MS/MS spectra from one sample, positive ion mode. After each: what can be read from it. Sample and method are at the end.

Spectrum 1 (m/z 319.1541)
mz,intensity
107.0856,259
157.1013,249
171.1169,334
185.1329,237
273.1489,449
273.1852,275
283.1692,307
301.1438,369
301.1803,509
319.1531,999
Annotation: The ion is C18H23O5+. (p = 1.00). It comes off at 7.9 min.
Fragment ions: 107.0856: C8H11+; 157.1013: C12H13+; 171.1169: C13H15+; 185.1329: C14H17+; 273.1489: C17H21O3+ loss of CH2O2; 301.1438: C18H21O4+ loss of H2O; 319.1531: C18H23O5+ (precursor)

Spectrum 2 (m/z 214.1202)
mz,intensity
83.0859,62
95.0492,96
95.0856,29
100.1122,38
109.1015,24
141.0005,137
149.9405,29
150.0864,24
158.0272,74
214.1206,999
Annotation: The ion is C12H17NNaO+. This ion alone may not settle the call. It comes off at 7.9 min.

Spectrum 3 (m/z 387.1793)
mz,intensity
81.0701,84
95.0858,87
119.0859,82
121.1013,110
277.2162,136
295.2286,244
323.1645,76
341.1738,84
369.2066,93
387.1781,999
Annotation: C20H28NaO6+; most likely C20H28O6 as [M+Na]+. No structure assigned. (p = 0.74). It comes off at 7.9 min.
Fragment ions: 81.0701: C6H9+; 95.0858: C7H11+; 119.0859: C9H11+; 121.1013: C9H13+; 341.1738: C19H26NaO4+ loss of CH2O2; 387.1781: C20H28NaO6+ (precursor)

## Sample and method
Source given for the study: environmental samples
Mass spectrometer: Q Exactive
Extract: solid phase extraction (PPL), methanol
Method: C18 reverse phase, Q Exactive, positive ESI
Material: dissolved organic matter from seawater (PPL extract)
Data set: Lab ETNP 2017 and 2018
Tags: DOM, marine metabolomes
